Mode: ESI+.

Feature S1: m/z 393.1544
(157.1013,13) [C12H13+] (171.1173,11) [C13H15+] (173.0961,11) [C12H13O+] (185.0962,11) [C13H13O+] (199.1120,11) [C14H15O+] (211.1127,11) [C15H15O+] (213.0909,11) [C14H13O2+] (213.1274,10) [C15H17O+] (215.1071,12) [C14H15O2+] (223.1127,10) [C16H15O+] (225.1281,11) [C16H17O+] (227.1068,16) [C15H15O2+] (241.1221,16) [C16H17O2+] (255.1019,17) [C16H15O3+] (255.1388,14) [C17H19O2+] (259.1331,10) [C16H19O3+] (269.1179,19) [C17H17O3+] (273.1128,12) [C16H17O4+] (283.1334,16) [C18H19O3+] (287.1286,17) [C17H19O4+] (297.0858,36) (301.1106,11) (301.1445,19) [C18H21O4+ (C2H4O4 lost)] (311.1281,13) [C19H19O4+ (CH6O4 lost)] (315.0955,20) (315.1251,17) (329.1397,22) [C19H21O5+ (CH2O2 + H2O lost)] (333.0978,11) [C17H17O7+ (C3H8O lost)] (333.1358,12) (343.1223,10) (347.1520,19) (357.1007,26) (361.1349,17) (375.1174,34) (375.1590,16) (393.1559,100) [C20H25O8+ (precursor)]
What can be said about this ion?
Likely formula C20H24O8 ([M+H]+, ion C20H25O8+). RT 310 s.

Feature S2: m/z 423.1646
(83.0494,13) [C5H7O+] (109.0650,14) [C7H9O+] (119.0859,13) [C9H11+] (123.0806,13) [C8H11O+] (173.0963,14) [C12H13O+] (189.0910,14) [C12H13O2+] (197.0969,12) [C14H13O+] (199.1122,12) [C14H15O+] (211.1126,15) [C15H15O+] (213.0915,12) [C14H13O2+] (227.1077,13) [C15H15O2+] (229.1224,13) [C15H17O2+] (239.1072,14) [C16H15O2+] (241.1226,13) [C16H17O2+] (243.1021,12) [C15H15O3+] (253.1234,16) [C17H17O2+] (255.1377,12) [C17H19O2+] (271.0967,13) [C16H15O4+] (271.1319,15) (281.1176,17) [C18H17O3+] (285.1136,16) (299.1287,21) [C18H19O4+] (303.1237,12) [C17H19O5+] (313.1446,17) [C19H21O4+] (317.1393,14) [C18H21O5+] (327.1238,18) [C19H19O5+ (C2H8O4 lost)] (341.1386,18) [C20H21O5+ (CH6O4 lost)] (345.1358,20) (359.1499,26) [C20H23O6+ (CH2O2 + H2O lost)] (363.1467,13) (373.1300,14) (377.1620,15) (387.1398,18) (391.1464,19) (405.1568,34) (423.1659,100) [C21H27O9+ (precursor)]
What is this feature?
Likely formula C21H26O9 ([M+H]+, ion C21H27O9+). RT 310 s.

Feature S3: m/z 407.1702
(83.0493,12) [C5H7O+] (95.0492,12) [C6H7O+] (109.0649,15) [C7H9O+] (119.0857,13) [C9H11+] (187.1112,12) [C13H15O+] (197.0959,13) [C14H13O+] (199.1118,14) [C14H15O+] (201.0913,12) [C13H13O2+] (213.0914,15) [C14H13O2+] (213.1266,11) (215.1067,13) [C14H15O2+] (223.1129,14) [C16H15O+] (227.1075,17) [C15H15O2+] (239.1069,12) [C16H15O2+] (241.1229,17) [C16H17O2+] (255.1012,15) [C16H15O3+] (255.1387,15) [C17H19O2+] (269.1174,17) [C17H17O3+] (283.0975,13) (283.1335,17) [C18H19O3+] (287.1283,13) [C17H19O4+] (297.1129,12) [C18H17O4+] (297.1492,15) [C19H21O3+] (301.1446,17) [C18H21O4+] (311.1289,15) [C19H19O4+ (C2H8O4 lost)] (325.1443,13) [C20H21O4+ (CH6O4 lost)] (329.1420,15) (343.1192,12) [C19H19O6+ (C2H8O2 lost)] (343.1550,24) [C20H23O5+ (CH2O2 + H2O lost)] (361.1658,14) [C20H25O6+ (CH2O2 lost)] (371.0843,45) (371.1486,19) [C21H23O6+ (2 H2O lost)] (375.1532,19) (389.1146,14) (389.1623,32) (407.1713,100) [C21H27O8+ (precursor)]
What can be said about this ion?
Likely formula C21H26O8 ([M+H]+, ion C21H27O8+). RT 312 s.

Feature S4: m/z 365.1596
(150.0552,20) (152.0709,69) (157.1014,24) [C12H13+] (171.1168,18) [C13H15+] (173.0961,22) [C12H13O+] (185.0962,22) [C13H13O+] (187.1123,19) [C13H15O+] (189.0909,19) [C12H13O2+] (199.1120,24) [C14H15O+] (203.1066,20) [C13H15O2+] (213.0913,24) [C14H13O2+] (213.1271,26) [C15H17O+] (215.1067,19) [C14H15O2+] (227.1071,29) [C15H15O2+] (229.1221,19) [C15H17O2+] (241.1225,28) [C16H17O2+] (245.1168,23) [C15H17O3+] (255.1381,25) [C17H19O2+] (259.1043,22) (259.1339,26) [C16H19O3+] (269.1180,25) [C17H17O3+ (C2H8O4 lost)] (273.1152,25) (273.1494,20) [C17H21O3+ (C2H4O4 lost)] (283.1337,20) [C18H19O3+ (CH6O4 lost)] (287.0929,19) (287.1293,29) (301.1155,32) (301.1448,31) [C18H21O4+ (CH2O2 + H2O lost)] (305.1418,20) (319.1187,20) [C17H19O6+ (C2H6O lost)] (319.1553,25) [C18H23O5+ (CH2O2 lost)] (329.1391,29) [C19H21O5+ (2 H2O lost)] (333.1430,50) (347.1127,21) (347.1512,49) (365.1605,100) [C19H25O7+ (precursor)]
Which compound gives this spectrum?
Likely formula C19H24O7 ([M+H]+, ion C19H25O7+). RT 313 s.

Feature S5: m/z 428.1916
(199.1120,23) [C14H15O+] (203.1065,24) [C13H15O2+] (227.1079,26) [C15H15O2+] (229.0869,23) [C14H13O3+] (231.1017,23) [C14H15O3+] (241.1229,29) (243.1020,23) (245.1180,26) [C15H17O3+] (255.1019,29) (269.1175,37) [C17H17O3+] (271.1335,23) [C17H19O3+] (273.1125,36) (287.1283,49) [C17H19O4+] (297.1122,28) [C18H17O4+] (301.1078,26) [C17H17O5+] (301.1442,37) [C18H21O4+] (305.1390,24) [C17H21O5+] (311.1293,22) [C19H19O4+] (315.1235,47) [C18H19O5+] (319.1177,25) [C17H19O6+] (329.1393,51) [C19H21O5+ (CH9NO4 lost)] (333.0971,24) [C17H17O7+ (C3H13NO2 lost)] (333.1344,50) [C18H21O6+ (C2H9NO3 lost)] (343.1184,32) [C19H19O6+ (CH11NO3 lost)] (347.1125,30) [C18H19O7+ (C2H11NO2 lost)] (347.1499,73) [C19H23O6+ (CH7NO3 lost)] (351.1448,37) [C18H23O7+ (C2H7NO2 lost)] (357.1331,27) [C20H21O6+ (H9NO3 lost)] (361.1287,42) [C19H21O7+ (CH9NO2 lost)] (365.1194,26) (365.1620,50) (375.1435,87) [C20H23O7+ (2 H2O + NH3 lost)] (379.1421,32) (393.1161,34) (393.1567,100) (411.1701,55)
Annotation?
Likely formula C20H26O9 ([M+NH4]+, ion C20H30NO9+). RT 313 s.

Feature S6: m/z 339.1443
(81.0702,49) [C6H9+] (99.0806,24) [C6H11O+] (109.0649,47) [C7H9O+] (114.0916,32) (119.0857,16) [C9H11+] (131.1181,28) (141.0912,100) [C8H13O2+] (143.1183,25) (145.1013,19) (159.0807,20) [C11H11O+] (159.1170,17) [C12H15+] (171.1170,15) [C13H15+] (173.0963,24) [C12H13O+] (177.0909,17) [C11H13O2+] (187.0755,17) [C12H11O2+] (187.1120,24) [C13H15O+] (191.1066,19) [C12H15O2+] (201.0912,22) [C13H13O2+] (215.1071,31) [C14H15O2+] (219.1019,21) [C13H15O3+] (229.1223,22) [C15H17O2+] (233.1168,26) [C14H17O3+] (243.1020,26) [C15H15O3+ (C2H8O4 lost)] (247.0954,17) (247.1329,21) [C15H19O3+ (C2H4O4 lost)] (257.1179,18) [C16H17O3+ (CH6O4 lost)] (261.1119,30) [C15H17O4+ (C2H6O3 lost)] (271.2021,30) (275.1294,29) (289.1097,16) (293.1398,26) (303.1243,23) (303.1606,19) (307.1255,17) (321.1358,36) (339.1443,73) [C17H23O7+ (precursor)]
Identity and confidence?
Likely formula C17H22O7 ([M+H]+, ion C17H23O7+). RT 314 s.

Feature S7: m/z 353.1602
(119.0856,24) [C9H11+] (147.0808,25) [C10H11O+] (157.1012,28) [C12H13+] (159.0806,25) [C11H11O+] (161.0962,26) [C11H13O+] (171.1172,24) [C13H15+] (173.0962,30) [C12H13O+] (187.0758,30) [C12H11O2+] (187.1113,33) [C13H15O+] (189.0915,27) [C12H13O2+] (201.0910,36) [C13H13O2+] (201.1276,29) [C14H17O+] (203.1072,25) [C13H15O2+] (215.1069,41) [C14H15O2+] (219.1012,27) [C13H15O3+] (229.0863,29) (229.1224,46) [C15H17O2+] (243.1022,37) [C15H15O3+] (243.1381,33) [C16H19O2+] (247.0953,27) (247.1332,31) [C15H19O3+] (257.1170,34) [C16H17O3+ (C2H8O4 lost)] (261.1110,29) (271.1335,39) [C17H19O3+ (CH6O4 lost)] (275.0936,27) (275.1286,37) [C16H19O4+ (C2H6O3 lost)] (289.1092,28) (289.1442,47) [C17H21O4+ (CH2O2 + H2O lost)] (307.1185,27) [C16H19O6+ (C2H6O lost)] (307.1550,25) [C17H23O5+ (CH2O2 lost)] (317.1392,52) [C18H21O5+ (2 H2O lost)] (321.1462,27) (335.1153,39) (335.1505,65) (336.1461,24) (353.1594,100) [C18H25O7+ (precursor)]
Which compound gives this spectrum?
Likely formula C18H24O7 ([M+H]+, ion C18H25O7+). RT 315 s.

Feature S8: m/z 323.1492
(105.0699,16) [C8H9+] (109.0650,18) [C7H9O+] (119.0858,18) [C9H11+] (133.1013,18) [C10H13+] (143.0856,17) [C11H11+] (145.1013,22) (147.0806,17) [C10H11O+] (157.1014,25) [C12H13+] (159.0807,16) [C11H11O+] (159.1170,16) [C12H15+] (161.0961,21) [C11H13O+] (171.1170,23) [C13H15+] (173.0964,21) [C12H13O+] (175.0753,16) [C11H11O2+] (175.1120,22) [C12H15O+] (177.0912,15) [C11H13O2+] (185.0963,20) [C13H13O+] (187.1121,17) [C13H15O+] (189.0910,26) [C12H13O2+] (199.1119,22) [C14H15O+] (203.1063,30) [C13H15O2+] (217.0860,24) [C13H13O3+] (217.1223,34) [C14H17O2+] (227.1073,19) [C15H15O2+ (C2H8O4 lost)] (231.1005,20) (231.1380,22) [C15H19O2+ (C2H4O4 lost)] (245.0800,17) (245.1164,27) (259.1333,36) [C16H19O3+ (CH2O2 + H2O lost)] (277.1445,30) [C16H21O4+ (CH2O2 lost)] (287.1287,25) [C17H19O4+ (2 H2O lost)] (291.1325,32) (305.1026,17) (305.1400,40) (305.1763,17) (323.1498,100) [C17H23O6+ (precursor)]
Annotation?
Likely formula C17H22O6 ([M+H]+, ion C17H23O6+). RT 315 s.

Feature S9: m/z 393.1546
(109.0648,10) [C7H9O+] (135.0808,10) [C9H11O+] (157.1013,9) [C12H13+] (171.1174,10) [C13H15+] (173.0964,10) [C12H13O+] (183.1169,10) [C14H15+] (185.0957,12) [C13H13O+] (199.1120,11) [C14H15O+] (201.0910,11) [C13H13O2+] (215.1066,10) [C14H15O2+] (227.1067,15) [C15H15O2+] (229.1224,11) [C15H17O2+] (241.0850,10) (241.1225,15) [C16H17O2+] (255.1387,12) [C17H19O2+] (269.1180,15) [C17H17O3+] (273.1124,10) [C16H17O4+] (283.1337,17) [C18H19O3+] (287.1287,15) [C17H19O4+] (297.0847,11) (297.1137,12) (301.1103,10) (301.1448,16) [C18H21O4+ (C2H4O4 lost)] (311.1292,10) [C19H19O4+ (CH6O4 lost)] (315.1250,17) (329.1397,23) [C19H21O5+ (CH2O2 + H2O lost)] (329.1760,10) (333.1371,13) (343.1237,11) (347.1500,20) [C19H23O6+ (CH2O2 lost)] (357.1056,10) (361.1357,21) (375.1128,13) (375.1528,23) (375.1934,11) (393.1541,100) [C20H25O8+ (precursor)]
Annotation?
Likely formula C20H24O8 ([M+H]+, ion C20H25O8+). RT 315 s.

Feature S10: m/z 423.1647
(159.0808,12) [C11H11O+] (161.0965,13) [C11H13O+] (173.0959,11) [C12H13O+] (197.0961,14) [C14H13O+] (199.1115,12) [C14H15O+] (201.0915,12) [C13H13O2+] (211.1126,17) [C15H15O+] (213.0918,12) [C14H13O2+] (215.1066,13) [C14H15O2+] (225.1285,14) [C16H17O+] (227.1079,12) [C15H15O2+] (229.0865,12) [C14H13O3+] (229.1227,12) [C15H17O2+] (239.1070,16) [C16H15O2+] (253.1236,13) (255.1387,11) [C17H19O2+] (257.1171,13) [C16H17O3+] (267.1032,14) (269.1180,12) [C17H17O3+] (271.1328,15) [C17H19O3+] (281.1179,12) [C18H17O3+] (285.1132,12) [C17H17O4+] (299.1286,21) [C18H19O4+] (309.1128,12) [C19H17O4+] (313.1447,16) [C19H21O4+] (327.1241,18) [C19H19O5+ (C2H8O4 lost)] (341.1390,14) [C20H21O5+ (CH6O4 lost)] (345.1350,15) (359.1500,20) [C20H23O6+ (CH2O2 + H2O lost)] (363.1468,11) (373.1292,12) [C20H21O7+ (CH6O2 lost)] (377.1618,12) (387.1408,14) (391.1462,19) (405.1562,30) [C21H25O8+ (H2O lost)] (423.1648,100) [C21H27O9+ (precursor)]
Identity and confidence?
Likely formula C21H26O9 ([M+H]+, ion C21H27O9+). RT 316 s.

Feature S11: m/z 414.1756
(173.0960,22) [C12H13O+] (203.1071,22) [C13H15O2+] (215.1071,26) [C14H15O2+] (227.1076,24) [C15H15O2+] (229.1227,23) [C15H17O2+] (231.1013,22) [C14H15O3+] (241.1221,25) [C16H17O2+] (245.1179,30) [C15H17O3+] (255.1027,31) [C16H15O3+] (259.0979,25) (259.1320,22) (273.1115,39) [C16H17O4+] (287.0913,22) [C16H15O5+] (287.1269,35) (291.1223,33) [C16H19O5+] (301.1063,42) [C17H17O5+] (301.1433,30) [C18H21O4+] (305.1375,30) (315.1217,31) (315.1581,37) (319.1168,57) [C17H19O6+ (C2H9NO3 lost)] (319.1537,25) [C18H23O5+ (CH5NO4 lost)] (329.1006,24) (333.1325,60) [C18H21O6+ (CH7NO3 lost)] (333.1694,33) (337.1276,32) [C17H21O7+ (C2H7NO2 lost)] (343.1536,28) (347.1126,29) [C18H19O7+ (CH9NO2 lost)] (347.1461,23) (351.1429,58) [C18H23O7+ (CH5NO2 lost)] (361.1266,56) (361.1645,53) (365.1223,34) [C18H21O8+ (CH7NO lost)] (379.1370,100) (379.1755,61) (397.1466,48)
Which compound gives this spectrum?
Likely formula C19H24O9 ([M+NH4]+, ion C19H28NO9+). RT 318 s.

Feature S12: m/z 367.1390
(109.0649,16) [C7H9O+] (154.0864,28) (157.1014,17) [C12H13+] (171.1171,17) [C13H15+] (173.0963,20) [C12H13O+] (187.1117,18) [C13H15O+] (189.0912,17) [C12H13O2+] (189.1276,18) [C13H17O+] (199.1119,16) [C14H15O+] (201.0912,23) [C13H13O2+] (201.1278,16) [C14H17O+] (203.1063,15) [C13H15O2+] (215.1069,23) [C14H15O2+] (219.1010,16) [C13H15O3+] (229.0861,17) [C14H13O3+] (229.1224,21) [C15H17O2+] (233.1176,15) [C14H17O3+] (243.1011,25) [C15H15O3+] (243.1379,24) [C16H19O2+] (257.1174,16) [C16H17O3+] (261.1117,21) [C15H17O4+] (271.0974,16) [C16H15O4+ (C2H8O4 lost)] (271.1330,19) [C17H19O3+ (CH4O5 lost)] (275.1287,19) [C16H19O4+ (C2H4O4 lost)] (285.1488,18) (289.1084,28) [C16H17O5+ (C2H6O3 lost)] (289.1446,18) [C17H21O4+ (CH2O4 lost)] (303.1240,28) [C17H19O5+ (CH2O2 + H2O lost)] (303.1599,20) (321.1333,19) [C17H21O6+ (CH2O2 lost)] (331.1179,16) [C18H19O6+ (2 H2O lost)] (331.1554,20) (335.1155,18) (349.1283,32) [C18H21O7+ (H2O lost)] (349.1663,27) (367.1372,100) [C18H23O8+ (precursor)]
What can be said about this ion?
Likely formula C18H22O8 ([M+H]+, ion C18H23O8+). RT 319 s.

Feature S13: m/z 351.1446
(109.0650,13) [C7H9O+] (119.0858,13) [C9H11+] (135.0804,14) [C9H11O+] (145.1017,15) (150.0778,20) (157.1013,17) [C12H13+] (161.0965,17) [C11H13O+] (164.0705,15) (171.1169,18) [C13H15+] (173.0962,18) [C12H13O+] (185.0964,18) [C13H13O+] (187.1118,14) [C13H15O+] (189.0909,14) [C12H13O2+] (199.1122,23) [C14H15O+] (201.1275,13) [C14H17O+] (203.1072,19) [C13H15O2+] (213.0912,17) [C14H13O2+] (213.1275,16) [C15H17O+] (217.1224,16) [C14H17O2+] (227.1070,20) [C15H15O2+] (231.1015,19) [C14H15O3+] (231.1383,13) [C15H19O2+] (241.1228,17) [C16H17O2+] (245.1170,24) [C15H17O3+] (259.1321,20) (273.1133,24) [C16H17O4+ (C2H6O3 lost)] (287.1298,28) (287.1647,16) (291.1254,14) (305.1392,23) [C17H21O5+ (CH2O2 lost)] (315.1235,17) [C18H19O5+ (2 H2O lost)] (315.1597,19) (319.1239,17) (333.1346,32) [C18H21O6+ (H2O lost)] (333.1721,26) (351.1440,100) [C18H23O7+ (precursor)]
What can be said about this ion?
Likely formula C18H22O7 ([M+H]+, ion C18H23O7+). RT 323 s.

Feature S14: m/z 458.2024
(95.0491,26) [C6H7O+] (109.0650,23) [C7H9O+] (167.0709,22) [C9H11O3+] (203.1075,21) [C13H15O2+] (205.0860,21) [C12H13O3+] (229.1223,21) [C15H17O2+] (257.1177,21) (267.1017,26) (271.1340,29) (275.1287,21) [C16H19O4+] (285.1132,35) (289.1075,23) (299.1282,36) [C18H19O4+] (303.1238,29) (313.1446,25) [C19H21O4+] (317.1389,39) [C18H21O5+] (327.1232,39) [C19H19O5+] (331.1179,32) [C18H19O6+] (331.1557,24) (345.1340,61) [C19H21O6+] (349.1282,27) [C18H21O7+] (359.1126,23) [C19H19O7+ (C2H13NO3 lost)] (359.1498,45) [C20H23O6+ (CH9NO4 lost)] (363.1070,25) [C18H19O8+ (C3H13NO2 lost)] (363.1450,56) [C19H23O7+ (C2H9NO3 lost)] (373.1287,29) [C20H21O7+ (CH11NO3 lost)] (377.1166,37) (377.1631,49) (381.1572,20) (391.1402,43) [C20H23O8+ (CH9NO2 lost)] (395.1755,29) (405.1547,81) [C21H25O8+ (2 H2O + NH3 lost)] (409.1538,24) (423.1687,100) (441.1837,27) (458.1963,25)
Which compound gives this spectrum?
Likely formula C21H28O10 ([M+NH4]+, ion C21H32NO10+). RT 324 s.

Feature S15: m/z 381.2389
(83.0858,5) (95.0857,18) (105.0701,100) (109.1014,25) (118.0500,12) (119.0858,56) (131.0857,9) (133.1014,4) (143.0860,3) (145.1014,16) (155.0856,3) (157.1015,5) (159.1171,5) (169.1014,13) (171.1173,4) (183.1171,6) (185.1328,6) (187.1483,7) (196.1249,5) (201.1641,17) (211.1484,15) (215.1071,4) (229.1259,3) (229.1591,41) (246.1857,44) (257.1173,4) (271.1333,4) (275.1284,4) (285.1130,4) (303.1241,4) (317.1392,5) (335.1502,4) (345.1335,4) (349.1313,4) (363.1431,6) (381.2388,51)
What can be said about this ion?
Formula candidates: C20H33N2O5+ (score 0.62, explains 89%). The first would be C20H32N2O5 as [M+H]+. If C20H33N2O5+: peaks explained: 246.1857 C16H24NO+, 229.1591 C16H21O+, 201.1641 C15H21+, 187.1483 C14H19+, 185.1328 C14H17+, 183.1171 C14H15+, 169.1014 C13H13+, 159.1171 C12H15+, 157.1015 C12H13+, 133.1014 C10H13+, 131.0857 C10H11+, 119.0858 C9H11+, 118.0500 C4H8NO3+, 109.1014 C8H13+, 105.0701 C8H9+, 95.0857 C7H11+, 83.0858 C6H11+. RT 324 s.

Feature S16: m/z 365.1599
(119.0858,17) [C9H11+] (135.0806,17) [C9H11O+] (143.0857,19) [C11H11+] (157.1013,22) [C12H13+] (161.0964,16) [C11H13O+] (171.1174,22) [C13H15+] (173.0965,19) [C12H13O+] (185.0963,20) [C13H13O+] (187.1121,16) [C13H15O+] (199.1124,22) [C14H15O+] (213.0916,18) [C14H13O2+] (213.1281,19) [C15H17O+] (215.1070,17) [C14H15O2+] (217.1226,19) [C14H17O2+] (227.1070,25) [C15H15O2+] (231.1017,17) [C14H15O3+] (241.1216,28) [C16H17O2+] (245.1172,20) [C15H17O3+] (255.1078,16) (255.1389,27) [C17H19O2+] (259.1337,25) [C16H19O3+] (269.1180,20) [C17H17O3+ (C2H8O4 lost)] (273.1149,21) (273.1493,19) [C17H21O3+ (C2H4O4 lost)] (283.1065,20) (283.1341,26) [C18H19O3+ (CH6O4 lost)] (287.1294,28) (301.1146,21) (301.1450,38) (305.1404,20) (319.1554,28) [C18H23O5+ (CH2O2 lost)] (329.1393,32) [C19H21O5+ (2 H2O lost)] (333.1420,27) (347.1128,19) (347.1508,54) (365.1599,100) [C19H25O7+ (precursor)]
What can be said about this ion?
Likely formula C19H24O7 ([M+H]+, ion C19H25O7+). RT 325 s.

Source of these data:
Source given for the study: environmental samples
MS platform: Q Exactive
Method: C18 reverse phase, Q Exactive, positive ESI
Setting: Station M
Extract: solid phase extraction (PPL), methanol
Material: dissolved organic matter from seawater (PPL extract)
Dataset: Lab ETNP 2017 and 2018
Keywords: DOM, marine metabolomes
